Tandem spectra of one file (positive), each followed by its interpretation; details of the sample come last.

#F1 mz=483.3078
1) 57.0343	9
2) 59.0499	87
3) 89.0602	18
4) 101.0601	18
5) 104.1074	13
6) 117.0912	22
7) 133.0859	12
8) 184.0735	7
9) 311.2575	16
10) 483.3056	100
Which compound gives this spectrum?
By mass alone: 117.0912 C6H13O2+, 104.1074 C5H14NO+, 101.0601 C5H9O2+, 89.0602 C4H9O2+, 59.0499 C3H7O+, 57.0343 C3H5O+. Often a marker: 89.0602 (polyethylene glycol unit); isomers are possible. No formula scored well. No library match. RT = 25.6 min

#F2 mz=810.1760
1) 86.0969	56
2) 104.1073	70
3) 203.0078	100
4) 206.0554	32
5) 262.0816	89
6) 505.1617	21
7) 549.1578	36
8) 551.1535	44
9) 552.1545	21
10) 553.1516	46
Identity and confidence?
By mass alone: 104.1073 C5H14NO+, 86.0969 C5H12N+. Often a marker: 104.1073 (choline); isomers are possible. No formula scored well. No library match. RT = 25.6 min

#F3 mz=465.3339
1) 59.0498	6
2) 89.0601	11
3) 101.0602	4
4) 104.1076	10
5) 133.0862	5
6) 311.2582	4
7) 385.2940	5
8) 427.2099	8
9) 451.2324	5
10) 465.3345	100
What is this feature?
By mass alone: 133.0862 C6H13O3+, 104.1076 C5H14NO+, 101.0602 C5H9O2+, 89.0601 C4H9O2+, 59.0498 C3H7O+. Often a marker: 133.0862 (polyethylene glycol unit), 104.1076 (choline), 89.0601 (polyethylene glycol unit); isomers are possible. No formula scored well. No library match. RT = 25.6 min

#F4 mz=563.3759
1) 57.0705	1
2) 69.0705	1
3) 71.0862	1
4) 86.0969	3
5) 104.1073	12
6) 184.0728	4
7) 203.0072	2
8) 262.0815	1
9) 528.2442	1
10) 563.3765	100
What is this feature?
By mass alone: 104.1073 C5H14NO+, 86.0969 C5H12N+, 71.0862 C5H11+, 69.0705 C5H9+, 57.0705 C4H9+. Often a marker: 104.1073 (choline); isomers are possible. No formula scored well. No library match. RT = 25.6 min

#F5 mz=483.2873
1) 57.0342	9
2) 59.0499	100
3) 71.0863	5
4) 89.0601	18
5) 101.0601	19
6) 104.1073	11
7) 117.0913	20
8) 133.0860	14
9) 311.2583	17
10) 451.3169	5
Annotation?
By mass alone: 133.0860 C6H13O3+, 117.0913 C6H13O2+, 104.1073 C5H14NO+, 101.0601 C5H9O2+, 89.0601 C4H9O2+, 59.0499 C3H7O+, 57.0342 C3H5O+. Often a marker: 89.0601 (polyethylene glycol unit); isomers are possible. Candidate ion formulas, none certain: C25H43N2O5S+ (100% of fragment height). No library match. RT = 25.7 min

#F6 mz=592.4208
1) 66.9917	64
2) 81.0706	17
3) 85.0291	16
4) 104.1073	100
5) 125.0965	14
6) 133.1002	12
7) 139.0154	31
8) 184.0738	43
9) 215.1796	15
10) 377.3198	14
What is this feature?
By mass alone: 125.0965 C8H13O+, 104.1073 C5H14NO+, 85.0291 C4H5O2+, 81.0706 C6H9+. Often a marker: 104.1073 (choline); isomers are possible. No formula scored well. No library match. RT = 25.8 min

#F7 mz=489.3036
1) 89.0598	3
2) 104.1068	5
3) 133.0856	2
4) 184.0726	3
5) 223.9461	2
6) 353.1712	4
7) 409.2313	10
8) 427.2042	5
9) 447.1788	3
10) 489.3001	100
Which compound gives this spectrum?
By mass alone: 104.1068 C5H14NO+, 89.0598 C4H9O2+. Often a marker: 104.1068 (choline), 89.0598 (polyethylene glycol unit); isomers are possible. No formula scored well. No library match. RT = 25.8 min

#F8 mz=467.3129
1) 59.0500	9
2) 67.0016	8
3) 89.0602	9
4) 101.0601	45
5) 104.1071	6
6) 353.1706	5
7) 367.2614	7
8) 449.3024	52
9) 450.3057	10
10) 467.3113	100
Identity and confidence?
Losses from the precursor: H2O to 449.3024. By mass alone: 104.1071 C5H14NO+, 101.0601 C5H9O2+, 89.0602 C4H9O2+, 59.0500 C3H7O+. Often a marker: 89.0602 (polyethylene glycol unit); isomers are possible. Candidate ion formulas, none certain: C25H43N2O6+ (79% of fragment height). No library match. RT = 25.8 min

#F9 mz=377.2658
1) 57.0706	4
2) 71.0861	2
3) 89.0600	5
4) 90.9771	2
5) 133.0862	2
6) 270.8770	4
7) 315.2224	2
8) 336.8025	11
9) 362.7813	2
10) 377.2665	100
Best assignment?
Composition C21H38NaO4+; not identified further. Another ion of the same compound would help confirm this. RT = 25.8 min

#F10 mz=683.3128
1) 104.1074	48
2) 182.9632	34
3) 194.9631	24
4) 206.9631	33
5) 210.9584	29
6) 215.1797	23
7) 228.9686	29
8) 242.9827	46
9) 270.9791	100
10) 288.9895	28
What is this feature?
By mass alone: 104.1074 C5H14NO+. Often a marker: 104.1074 (choline); isomers are possible. No formula scored well. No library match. RT = 25.8 min

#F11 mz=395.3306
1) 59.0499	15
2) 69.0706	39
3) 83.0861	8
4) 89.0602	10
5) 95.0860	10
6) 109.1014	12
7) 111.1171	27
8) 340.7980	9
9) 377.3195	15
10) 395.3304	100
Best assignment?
Ion formula probably C28H43O+. Confidence 0.90. RT = 25.9 min.
Fragment ions: 395.3304: C28H43O+ (precursor); 111.1171: C8H15+; 109.1014: C8H13+; 95.0860: C7H11+; 83.0861: C6H11+; 69.0706: C5H9+; 59.0499: C3H7O+

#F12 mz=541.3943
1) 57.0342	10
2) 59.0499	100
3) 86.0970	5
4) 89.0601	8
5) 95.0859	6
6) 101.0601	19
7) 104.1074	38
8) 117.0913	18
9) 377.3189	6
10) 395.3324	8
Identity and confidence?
[M+H]+ of C27H56O10; probably PPG (9), CC(O)COC(C)COC(C)COC(C)COC(C)COC(C)COC(C)COC(C)COC(C)CO or a near isomer. Confidence 0.77. RT = 25.9 min.
Ranked candidates for C27H56O10 [M+H]+: PPG (9), CC(O)COC(C)COC(C)COC(C)COC(C)COC(C)COC(C)COC(C)COC(C)CO, p=37%; something else, p=63%
Fragment ions: 117.0913: C6H13O2+; 101.0601: C5H9O2+; 95.0859: C7H11+; 89.0601: C4H9O2+; 59.0499: C3H7O+; 57.0342: C3H5O+

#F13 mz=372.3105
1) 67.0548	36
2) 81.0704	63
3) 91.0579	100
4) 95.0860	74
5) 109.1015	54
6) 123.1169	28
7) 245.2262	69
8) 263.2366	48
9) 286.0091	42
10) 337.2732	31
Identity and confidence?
Composition C21H42NO4+; not identified further. Confidence 1.00. RT = 25.9 min.
Fragment ions: 337.2732: C21H37O3+ (loss of H2O + NH3); 263.2366: C18H31O+ (loss of C3H11NO3); 245.2262: C18H29+ (loss of C3H13NO4); 123.1169: C9H15+; 109.1015: C8H13+; 95.0860: C7H11+; 81.0704: C6H9+; 67.0548: C5H7+

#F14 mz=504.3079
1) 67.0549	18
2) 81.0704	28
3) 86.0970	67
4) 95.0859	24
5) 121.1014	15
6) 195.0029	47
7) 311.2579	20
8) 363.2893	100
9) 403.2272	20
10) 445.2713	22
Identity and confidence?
Ion formula probably C25H47NO7P+. Confidence 0.68. RT = 25.9 min.
Fragment ions: 445.2713: C23H42O6P+ (loss of C2H5NO); 403.2272: C20H36O6P+ (loss of C5H11NO); 363.2893: C23H39O3+ (loss of C2H8NO4P); 311.2579: C19H35O3+ (loss of C6H12NO4P); 121.1014: C9H13+; 95.0859: C7H11+; 86.0970: C5H12N+; 81.0704: C6H9+; 67.0549: C5H7+

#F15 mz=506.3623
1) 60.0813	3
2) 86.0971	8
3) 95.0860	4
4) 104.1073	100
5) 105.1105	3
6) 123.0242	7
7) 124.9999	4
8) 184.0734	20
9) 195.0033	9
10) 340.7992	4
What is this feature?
Probably LPC O-18:2, C26H52NO6P, as [M+H]+. Confidence 0.76. RT = 25.9 min.
Fragment ions: 184.0734: C5H15NO4P+; 124.9999: C2H6O4P+; 104.1073: C5H14NO+; 86.0971: C5H12N+

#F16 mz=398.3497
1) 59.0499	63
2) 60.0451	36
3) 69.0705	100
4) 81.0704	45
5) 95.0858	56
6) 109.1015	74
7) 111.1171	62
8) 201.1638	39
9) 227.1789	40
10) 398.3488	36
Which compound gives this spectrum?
Ion formula probably C28H45O+. The selected precursor is its M+1 isotope peak. Confidence 0.78. RT = 25.9 min

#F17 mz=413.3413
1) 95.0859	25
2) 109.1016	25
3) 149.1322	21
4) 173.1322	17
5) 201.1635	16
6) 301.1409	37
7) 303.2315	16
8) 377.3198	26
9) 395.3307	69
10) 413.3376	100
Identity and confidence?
By mass alone: 173.1322 C13H17+, 149.1322 C11H17+, 109.1016 C8H13+, 95.0859 C7H11+. No formula scored well. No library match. RT = 25.9 min

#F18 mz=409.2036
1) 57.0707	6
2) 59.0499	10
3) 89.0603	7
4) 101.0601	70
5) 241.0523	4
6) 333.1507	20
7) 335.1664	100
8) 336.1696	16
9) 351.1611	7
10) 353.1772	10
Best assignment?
By mass alone: 101.0601 C5H9O2+, 89.0603 C4H9O2+, 59.0499 C3H7O+, 57.0707 C4H9+. No formula scored well. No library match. RT = 26.0 min

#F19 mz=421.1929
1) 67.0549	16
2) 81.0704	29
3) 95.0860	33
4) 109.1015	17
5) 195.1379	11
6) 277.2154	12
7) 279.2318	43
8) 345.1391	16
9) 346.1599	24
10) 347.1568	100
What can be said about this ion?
By mass alone: 109.1015 C8H13+, 95.0860 C7H11+, 81.0704 C6H9+, 67.0549 C5H7+. No formula scored well. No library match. RT = 26.0 min

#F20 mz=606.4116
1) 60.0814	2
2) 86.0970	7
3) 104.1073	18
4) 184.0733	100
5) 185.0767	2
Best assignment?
Probably PC 23:1, C31H60NO8P, as [M+H]+. Confidence 0.87. RT = 26.0 min.
Fragment ions: 184.0733: C5H15NO4P+; 104.1073: C5H14NO+; 86.0970: C5H12N+

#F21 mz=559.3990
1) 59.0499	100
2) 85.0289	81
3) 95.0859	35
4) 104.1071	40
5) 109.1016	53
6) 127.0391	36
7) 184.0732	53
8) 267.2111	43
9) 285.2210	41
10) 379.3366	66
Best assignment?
Losses from the precursor: C6H12O6 to 379.3366. By mass alone: 127.0391 C6H7O3+, 109.1016 C8H13+, 104.1071 C5H14NO+, 95.0859 C7H11+, 85.0289 C4H5O2+, 59.0499 C3H7O+. Often a marker: 104.1071 (choline); isomers are possible. No formula scored well. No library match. RT = 26.0 min

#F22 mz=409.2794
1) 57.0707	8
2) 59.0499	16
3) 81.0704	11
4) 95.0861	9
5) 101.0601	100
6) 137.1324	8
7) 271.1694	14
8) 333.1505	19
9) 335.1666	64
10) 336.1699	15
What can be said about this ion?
Ion C20H41O8+, likely [M+H]+ of C20H40O8; structure open. A better scan would help confirm this. Confidence 0.89. RT = 26.0 min.
Fragment ions: 137.1324: C10H17+; 101.0601: C5H9O2+; 95.0861: C7H11+; 81.0704: C6H9+; 59.0499: C3H7O+; 57.0707: C4H9+

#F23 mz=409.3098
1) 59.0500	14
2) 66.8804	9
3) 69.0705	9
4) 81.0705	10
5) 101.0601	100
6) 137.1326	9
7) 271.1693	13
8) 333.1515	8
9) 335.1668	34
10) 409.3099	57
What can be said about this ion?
Ion formula probably C28H41O2+. Confidence 0.59. RT = 26.1 min.
Fragment ions: 409.3099: C28H41O2+ (precursor); 271.1693: C18H23O2+ (loss of C10H18); 137.1326: C10H17+; 101.0601: C5H9O2+; 81.0705: C6H9+; 69.0705: C5H9+; 59.0500: C3H7O+

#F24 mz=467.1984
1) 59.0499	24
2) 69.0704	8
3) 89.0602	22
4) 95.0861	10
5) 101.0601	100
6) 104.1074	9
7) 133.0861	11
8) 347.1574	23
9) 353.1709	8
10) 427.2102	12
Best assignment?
By mass alone: 133.0861 C6H13O3+, 104.1074 C5H14NO+, 101.0601 C5H9O2+, 95.0861 C7H11+, 89.0602 C4H9O2+, 69.0704 C5H9+, 59.0499 C3H7O+. Often a marker: 89.0602 (polyethylene glycol unit); isomers are possible. Candidate ion formulas, none certain: C17H31N4O11+ (83% of fragment height). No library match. RT = 26.1 min

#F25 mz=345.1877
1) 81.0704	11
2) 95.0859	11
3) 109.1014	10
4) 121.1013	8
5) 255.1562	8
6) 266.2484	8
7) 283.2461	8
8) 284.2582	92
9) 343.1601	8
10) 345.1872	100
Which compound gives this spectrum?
By mass alone: 121.1013 C9H13+, 109.1014 C8H13+, 95.0859 C7H11+, 81.0704 C6H9+. No formula scored well. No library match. RT = 26.1 min

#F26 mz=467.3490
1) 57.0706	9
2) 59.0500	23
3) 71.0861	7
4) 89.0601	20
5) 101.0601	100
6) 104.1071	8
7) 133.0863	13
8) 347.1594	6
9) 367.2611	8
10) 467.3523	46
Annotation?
By mass alone: 133.0863 C6H13O3+, 104.1071 C5H14NO+, 101.0601 C5H9O2+, 89.0601 C4H9O2+, 71.0861 C5H11+, 57.0706 C4H9+. Often a marker: 89.0601 (polyethylene glycol unit); isomers are possible. Candidate ion formulas, none certain: C24H52O6P+ (69% of fragment height). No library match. RT = 26.2 min

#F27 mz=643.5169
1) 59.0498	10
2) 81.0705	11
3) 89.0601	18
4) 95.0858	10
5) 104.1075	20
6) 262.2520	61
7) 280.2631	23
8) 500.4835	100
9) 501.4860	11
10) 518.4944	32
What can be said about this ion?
[M+H]+ of C36H71N2O5P; a weak lead is CCCCCCCCCC=CCCC=CC(O)C(COP(=O)(O)CCN)NC(=O)CCCCCCCCCCCCCCC or something close to it. Confidence 0.52. RT = 26.2 min.
Ranked candidates for C36H71N2O5P [M+H]+: CCCCCCCCCC=CCCC=CC(O)C(COP(=O)(O)CCN)NC(=O)CCCCCCCCCCCCCCC, p=37%; something else, p=63%
Fragment ions: 518.4944: C34H64NO2+ (loss of C2H8NO3P); 500.4835: C34H62NO+ (loss of C2H10NO4P); 280.2631: C18H34NO+; 104.1075: C5H14NO+; 95.0858: C7H11+; 81.0705: C6H9+; 59.0498: C3H7O+

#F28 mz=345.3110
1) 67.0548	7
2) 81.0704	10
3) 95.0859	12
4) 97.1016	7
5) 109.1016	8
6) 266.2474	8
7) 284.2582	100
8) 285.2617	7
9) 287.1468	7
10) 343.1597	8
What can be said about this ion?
Ion formula probably C19H41N2O3+. Confidence 0.78. RT = 26.2 min.
Fragment ions: 284.2582: C17H34NO2+ (loss of C2H7NO); 266.2474: C17H32NO+ (loss of C2H9NO2); 109.1016: C8H13+; 97.1016: C7H13+; 95.0859: C7H11+; 81.0704: C6H9+; 67.0548: C5H7+

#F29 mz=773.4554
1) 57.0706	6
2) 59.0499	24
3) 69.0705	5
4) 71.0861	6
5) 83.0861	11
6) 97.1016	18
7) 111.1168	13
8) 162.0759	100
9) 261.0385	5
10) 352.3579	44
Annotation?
By mass alone: 111.1168 C8H15+, 97.1016 C7H13+, 83.0861 C6H11+, 71.0861 C5H11+, 69.0705 C5H9+, 59.0499 C3H7O+, 57.0706 C4H9+. No formula scored well. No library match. RT = 26.3 min

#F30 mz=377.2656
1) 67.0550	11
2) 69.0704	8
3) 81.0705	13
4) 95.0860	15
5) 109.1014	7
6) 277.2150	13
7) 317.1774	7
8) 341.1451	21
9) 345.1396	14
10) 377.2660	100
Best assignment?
Ion formula probably C21H38NaO4+. Another ion of the same compound would help confirm this. Confidence 0.88. RT = 26.4 min.
Fragment ions: 377.2660: C21H38NaO4+ (precursor); 277.2150: C16H30NaO2+ (loss of C5H8O2); 109.1014: C8H13+; 95.0860: C7H11+; 81.0705: C6H9+; 69.0704: C5H9+; 67.0550: C5H7+

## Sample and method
Source: Bathymodiolus azoricus
Instrument: Q Exactive
Preparation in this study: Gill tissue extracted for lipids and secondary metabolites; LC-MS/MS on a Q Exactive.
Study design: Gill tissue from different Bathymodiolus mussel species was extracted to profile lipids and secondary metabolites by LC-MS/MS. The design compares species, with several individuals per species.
Material: gill tissue
Project: Bathymodiolus comp
